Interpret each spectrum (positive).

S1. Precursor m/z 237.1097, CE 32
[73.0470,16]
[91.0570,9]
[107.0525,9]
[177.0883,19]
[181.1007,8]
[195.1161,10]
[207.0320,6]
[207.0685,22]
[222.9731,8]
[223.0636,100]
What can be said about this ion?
Reads as siloxane background ion. The spectrum may be mixed. RT = 9.7 min

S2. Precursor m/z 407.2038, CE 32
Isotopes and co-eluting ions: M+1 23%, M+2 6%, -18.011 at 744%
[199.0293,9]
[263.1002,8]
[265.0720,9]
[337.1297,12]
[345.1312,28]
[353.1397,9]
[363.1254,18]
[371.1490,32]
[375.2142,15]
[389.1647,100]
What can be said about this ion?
Ion formula probably C20H32NaO7+. Another ion of the same compound would help confirm this. RT = 9.7 min

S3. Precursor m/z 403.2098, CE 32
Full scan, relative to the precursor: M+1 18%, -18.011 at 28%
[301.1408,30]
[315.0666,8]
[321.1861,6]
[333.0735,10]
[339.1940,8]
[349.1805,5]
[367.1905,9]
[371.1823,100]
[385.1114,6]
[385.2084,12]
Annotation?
Ion formula probably C23H31O6+. A better scan would help confirm this. RT = 9.7 min

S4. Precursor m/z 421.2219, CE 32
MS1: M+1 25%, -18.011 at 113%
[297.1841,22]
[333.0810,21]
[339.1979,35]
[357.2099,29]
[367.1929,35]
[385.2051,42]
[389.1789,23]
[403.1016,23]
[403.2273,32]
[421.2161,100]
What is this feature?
No annotation. RT = 9.7 min

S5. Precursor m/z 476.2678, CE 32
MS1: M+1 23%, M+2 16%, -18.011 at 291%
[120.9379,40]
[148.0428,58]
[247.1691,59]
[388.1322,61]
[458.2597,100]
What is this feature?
Ion formula probably C23H42NO7S+. Another ion of the same compound would help confirm this. RT = 9.7 min

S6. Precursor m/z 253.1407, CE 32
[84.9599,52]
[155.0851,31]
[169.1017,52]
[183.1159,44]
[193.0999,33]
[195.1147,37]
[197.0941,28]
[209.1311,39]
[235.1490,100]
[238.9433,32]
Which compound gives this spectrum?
Reads as inorganic or metal-containing ion. A better scan would help confirm this. The spectrum may be mixed. RT = 9.7 min

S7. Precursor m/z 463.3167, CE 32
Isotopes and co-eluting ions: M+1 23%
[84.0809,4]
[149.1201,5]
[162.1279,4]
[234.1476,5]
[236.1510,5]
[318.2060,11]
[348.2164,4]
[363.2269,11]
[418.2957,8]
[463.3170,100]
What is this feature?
Ion formula probably C26H43N2O5+. RT = 9.7 min.
Peaks:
m/z 84.0809 C5H10N+
m/z 149.1201 C10H15N+•
m/z 162.1279 C11H16N+
m/z 318.2060 C19H28NO3+
m/z 348.2164 C20H30NO4+
m/z 363.2269 C20H31N2O4+
m/z 418.2957 C25H40NO4+
m/z 463.3170 precursor

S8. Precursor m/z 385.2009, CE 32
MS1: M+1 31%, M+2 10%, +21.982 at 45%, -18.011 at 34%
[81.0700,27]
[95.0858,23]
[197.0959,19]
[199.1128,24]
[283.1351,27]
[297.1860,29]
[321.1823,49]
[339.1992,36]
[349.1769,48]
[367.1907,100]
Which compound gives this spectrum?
Ion formula C23H29O5+; adduct and structure open. A better scan would help confirm this. RT = 9.7 min

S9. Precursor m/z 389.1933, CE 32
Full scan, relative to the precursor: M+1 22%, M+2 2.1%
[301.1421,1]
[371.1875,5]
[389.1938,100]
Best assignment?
Ion formula C20H30NaO6+; adduct and structure open. A better scan would help confirm this. RT = 9.7 min

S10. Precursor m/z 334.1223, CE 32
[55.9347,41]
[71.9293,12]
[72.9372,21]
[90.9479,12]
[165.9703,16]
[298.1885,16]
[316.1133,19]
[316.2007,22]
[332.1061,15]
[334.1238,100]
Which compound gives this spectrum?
Reads as iron adduct ion (FeC17H26O3+). The spectrum may be mixed. RT = 9.8 min

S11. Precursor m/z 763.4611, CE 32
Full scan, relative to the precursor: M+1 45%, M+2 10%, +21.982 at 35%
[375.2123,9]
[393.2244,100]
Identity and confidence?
Ion formula C40H68NaO12+; adduct and structure open. A better scan would help confirm this. RT = 9.8 min.
Peaks:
m/z 375.2123 C29H27+
m/z 393.2244 C20H34NaO6+

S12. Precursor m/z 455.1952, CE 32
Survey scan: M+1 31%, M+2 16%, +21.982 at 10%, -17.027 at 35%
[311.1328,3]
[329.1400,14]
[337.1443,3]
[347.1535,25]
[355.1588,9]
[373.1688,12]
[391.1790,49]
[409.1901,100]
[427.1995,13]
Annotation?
Neutral losses: CO to 427.1995, CH2O2 to 409.1901, CH2O2 + H2O to 391.1790. RT = 9.8 min

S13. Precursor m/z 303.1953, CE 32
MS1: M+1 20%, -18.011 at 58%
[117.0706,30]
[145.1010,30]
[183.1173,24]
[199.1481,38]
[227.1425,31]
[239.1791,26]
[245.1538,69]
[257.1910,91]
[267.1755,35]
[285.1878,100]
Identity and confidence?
Neutral losses: 2 H2O to 267.1755, CH2O2 to 257.1910, CH2O2 + H2O to 239.1791. Fragments with one fitting formula: 145.1010 C11H13+. RT = 9.8 min

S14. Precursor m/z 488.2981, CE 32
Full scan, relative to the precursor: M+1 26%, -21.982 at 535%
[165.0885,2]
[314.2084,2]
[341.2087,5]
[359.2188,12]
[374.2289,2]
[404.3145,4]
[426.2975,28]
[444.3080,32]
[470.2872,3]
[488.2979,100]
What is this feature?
C26H43NNaO6+; most likely C26H43NO6 as [M+Na]+. No structure assigned. RT = 9.8 min.
Peaks:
m/z 165.0885 C8H14NaO2+
m/z 314.2084 C18H29NNaO2+
m/z 341.2087 C20H30NaO3+
m/z 359.2188 C20H32NaO4+
m/z 404.3145 C23H43NNaO3+
m/z 426.2975 C25H41NNaO3+
m/z 444.3080 C25H43NNaO4+
m/z 470.2872 C26H41NNaO5+
m/z 488.2979 precursor

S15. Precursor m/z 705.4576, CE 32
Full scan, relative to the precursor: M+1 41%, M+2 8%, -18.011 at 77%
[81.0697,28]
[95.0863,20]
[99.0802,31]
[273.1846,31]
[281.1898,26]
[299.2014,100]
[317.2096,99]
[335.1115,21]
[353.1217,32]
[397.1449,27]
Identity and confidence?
Ion formula probably C40H65O10+. RT = 9.8 min.
Peaks:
m/z 81.0697 C6H9+
m/z 95.0863 C7H11+
m/z 99.0802 C6H11O+
m/z 273.1846 C18H25O2+
m/z 281.1898 C20H25O+
m/z 299.2014 C20H27O2+
m/z 335.1115 C17H19O7+

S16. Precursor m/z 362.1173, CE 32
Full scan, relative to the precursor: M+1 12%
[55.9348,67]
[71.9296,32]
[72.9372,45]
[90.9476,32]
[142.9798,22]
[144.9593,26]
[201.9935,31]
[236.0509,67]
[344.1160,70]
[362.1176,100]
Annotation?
Reads as iron adduct ion (FeC18H26O4+). RT = 9.8 min

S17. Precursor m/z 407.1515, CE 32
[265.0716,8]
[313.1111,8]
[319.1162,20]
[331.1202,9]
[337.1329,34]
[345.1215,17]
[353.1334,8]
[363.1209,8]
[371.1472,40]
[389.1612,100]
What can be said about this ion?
Reads as metal adduct ion. The spectrum may be mixed. RT = 9.8 min

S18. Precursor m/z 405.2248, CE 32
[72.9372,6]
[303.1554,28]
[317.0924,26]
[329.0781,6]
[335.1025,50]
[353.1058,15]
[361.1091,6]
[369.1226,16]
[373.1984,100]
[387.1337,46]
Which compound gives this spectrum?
Ion formula probably C21H34NaO6+. The spectrum may be mixed. RT = 9.8 min

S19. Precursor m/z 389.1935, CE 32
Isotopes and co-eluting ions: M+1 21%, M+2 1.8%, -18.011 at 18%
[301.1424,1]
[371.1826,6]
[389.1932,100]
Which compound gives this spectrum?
C20H30NaO6+; most likely C20H30O6 as [M+Na]+. No structure assigned. RT = 9.8 min.
Peaks:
m/z 371.1826 C20H28NaO5+
m/z 389.1932 precursor

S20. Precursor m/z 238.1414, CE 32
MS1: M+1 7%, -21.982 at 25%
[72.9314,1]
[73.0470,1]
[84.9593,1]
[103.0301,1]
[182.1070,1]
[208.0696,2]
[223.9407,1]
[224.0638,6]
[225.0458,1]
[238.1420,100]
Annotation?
Ion formula C11H21NNaO3+; adduct and structure open. Another ion of the same compound would help confirm this. RT = 9.8 min

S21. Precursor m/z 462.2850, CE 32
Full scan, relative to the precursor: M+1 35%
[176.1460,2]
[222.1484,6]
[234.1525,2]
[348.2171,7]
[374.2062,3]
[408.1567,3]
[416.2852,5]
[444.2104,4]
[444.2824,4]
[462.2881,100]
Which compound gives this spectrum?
No annotation. RT = 9.9 min

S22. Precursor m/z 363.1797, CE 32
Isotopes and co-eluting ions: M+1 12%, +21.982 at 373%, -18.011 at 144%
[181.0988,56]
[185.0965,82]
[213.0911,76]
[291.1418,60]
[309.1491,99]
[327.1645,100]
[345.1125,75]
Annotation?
Ion formula probably C20H27O6+. A better scan would help confirm this. RT = 9.9 min

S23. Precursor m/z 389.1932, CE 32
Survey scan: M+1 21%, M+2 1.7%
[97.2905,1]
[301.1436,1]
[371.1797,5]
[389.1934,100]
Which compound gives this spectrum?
Ion formula C20H30NaO6+; adduct and structure open. A better scan would help confirm this. RT = 9.9 min

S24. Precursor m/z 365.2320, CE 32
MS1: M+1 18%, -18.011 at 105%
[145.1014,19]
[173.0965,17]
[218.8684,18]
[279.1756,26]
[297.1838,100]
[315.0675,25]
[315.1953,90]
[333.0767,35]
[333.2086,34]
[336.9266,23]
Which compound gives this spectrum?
Ion formula C21H33O5+; adduct and structure open. RT = 9.9 min

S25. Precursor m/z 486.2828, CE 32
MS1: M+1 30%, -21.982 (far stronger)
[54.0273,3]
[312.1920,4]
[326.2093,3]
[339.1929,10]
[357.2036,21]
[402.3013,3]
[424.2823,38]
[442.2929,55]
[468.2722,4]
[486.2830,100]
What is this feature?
C26H41NNaO6+; most likely C26H41NO6 as [M+Na]+. No structure assigned. RT = 9.9 min.
Peaks:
m/z 326.2093 C19H29NNaO2+
m/z 339.1929 C20H28NaO3+
m/z 357.2036 C20H30NaO4+
m/z 402.3013 C25H40NO3+
m/z 424.2823 C25H39NNaO3+
m/z 442.2929 C25H41NNaO4+
m/z 468.2722 C26H39NNaO5+
m/z 486.2830 precursor

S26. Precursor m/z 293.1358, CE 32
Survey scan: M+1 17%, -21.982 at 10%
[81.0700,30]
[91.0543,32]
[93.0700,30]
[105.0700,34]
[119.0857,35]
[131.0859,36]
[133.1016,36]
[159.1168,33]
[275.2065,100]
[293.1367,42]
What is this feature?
Fragments with one fitting formula: 133.1016 C10H13+, 131.0859 C10H11+, 119.0857 C9H11+, 105.0700 C8H9+, 93.0700 C7H9+, 91.0543 C7H7+, 81.0700 C6H9+. Commonly read as 91.0543 (benzyl or tropylium), though other structures fit. RT = 9.9 min

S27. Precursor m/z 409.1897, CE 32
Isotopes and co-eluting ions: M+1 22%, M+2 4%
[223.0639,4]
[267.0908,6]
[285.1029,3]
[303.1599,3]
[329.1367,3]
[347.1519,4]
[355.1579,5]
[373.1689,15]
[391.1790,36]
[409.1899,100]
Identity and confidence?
Reads as metal adduct ion. RT = 9.9 min

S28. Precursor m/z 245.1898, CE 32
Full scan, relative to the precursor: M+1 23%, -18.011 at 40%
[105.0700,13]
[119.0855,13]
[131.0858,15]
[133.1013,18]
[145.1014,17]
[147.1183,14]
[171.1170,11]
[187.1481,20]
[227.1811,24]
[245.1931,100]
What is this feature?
Fragments with one fitting formula: 171.1170 C13H15+, 145.1014 C11H13+, 133.1013 C10H13+, 131.0858 C10H11+, 119.0855 C9H11+, 105.0700 C8H9+. RT = 9.9 min

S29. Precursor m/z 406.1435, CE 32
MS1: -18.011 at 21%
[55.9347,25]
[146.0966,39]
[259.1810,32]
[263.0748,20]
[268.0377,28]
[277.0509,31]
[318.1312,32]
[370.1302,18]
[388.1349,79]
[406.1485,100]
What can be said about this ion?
Reads as iron adduct ion (FeC17H33NO4Cl+). A better scan would help confirm this. RT = 9.9 min

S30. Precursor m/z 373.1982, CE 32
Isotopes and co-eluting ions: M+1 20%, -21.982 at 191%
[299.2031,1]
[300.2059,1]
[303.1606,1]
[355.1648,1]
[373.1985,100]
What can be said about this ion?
Ion formula probably C20H30NaO5+. RT = 10.0 min

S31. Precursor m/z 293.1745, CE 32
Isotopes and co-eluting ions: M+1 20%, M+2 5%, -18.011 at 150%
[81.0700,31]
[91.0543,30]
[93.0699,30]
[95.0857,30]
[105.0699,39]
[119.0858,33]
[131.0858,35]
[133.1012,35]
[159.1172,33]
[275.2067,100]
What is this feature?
Ion formula C17H25O4+; adduct and structure open. RT = 10.0 min.
Peaks:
m/z 81.0700 C6H9+
m/z 91.0543 C7H7+
m/z 93.0699 C7H9+
m/z 95.0857 C7H11+
m/z 105.0699 C8H9+
m/z 119.0858 C9H11+
m/z 131.0858 C10H11+
m/z 133.1012 C10H13+
m/z 159.1172 C12H15+

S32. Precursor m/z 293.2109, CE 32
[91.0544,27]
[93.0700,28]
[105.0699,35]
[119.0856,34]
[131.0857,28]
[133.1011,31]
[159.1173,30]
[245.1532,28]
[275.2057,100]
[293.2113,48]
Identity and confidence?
C18H29O3+; most likely C18H28O3 as [M+H]+. No structure assigned. Class: Fatty Acyls. The spectrum may be mixed. RT = 10.0 min.
Peaks:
m/z 91.0544 C7H7+
m/z 93.0700 C7H9+
m/z 105.0699 C8H9+
m/z 119.0856 C9H11+
m/z 131.0857 C10H11+
m/z 133.1011 C10H13+
m/z 159.1173 C12H15+
m/z 245.1532 C16H21O2+
m/z 293.2113 precursor

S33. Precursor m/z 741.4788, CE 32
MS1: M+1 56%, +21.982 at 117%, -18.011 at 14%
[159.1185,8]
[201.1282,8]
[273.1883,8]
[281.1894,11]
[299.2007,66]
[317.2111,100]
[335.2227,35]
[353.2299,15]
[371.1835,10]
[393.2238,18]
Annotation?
Ion formula probably C40H69O12+. RT = 10.0 min.
Candidates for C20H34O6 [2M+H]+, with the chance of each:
19R-Hydroxy-PGE1, CC(O)CCCC(O)C=CC1C(O)CC(=O)C1CCCCCCC(=O)O (0.12)
none of these (0.88)
Peaks:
m/z 201.1282 C14H17O+
m/z 281.1894 C20H25O+
m/z 299.2007 C20H27O2+
m/z 317.2111 C20H29O3+
m/z 335.2227 C20H31O4+

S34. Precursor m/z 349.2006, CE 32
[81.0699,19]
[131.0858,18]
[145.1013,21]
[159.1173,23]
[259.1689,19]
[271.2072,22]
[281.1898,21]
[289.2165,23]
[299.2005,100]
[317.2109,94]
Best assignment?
Ion formula C20H29O5+; adduct and structure open. The spectrum may be mixed. RT = 10.0 min.
Peaks:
m/z 81.0699 C6H9+
m/z 131.0858 C10H11+
m/z 145.1013 C11H13+
m/z 159.1173 C12H15+
m/z 259.1689 C17H23O2+

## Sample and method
Source: Homo sapiens
Instrument: Thermo Q Exactive HF-X Orbitrap
Study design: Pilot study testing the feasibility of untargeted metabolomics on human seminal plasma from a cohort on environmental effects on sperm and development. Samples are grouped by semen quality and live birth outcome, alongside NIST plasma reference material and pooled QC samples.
Material: seminal plasma
Clinical group: normal semen quality
Birth outcome: Not-live birth
This injection: chromatography: Reversed phase; Acquity UPLC HSS T3 C18 (100 x 2.1mm, 1.8um); seminal quality: NSQ
Study: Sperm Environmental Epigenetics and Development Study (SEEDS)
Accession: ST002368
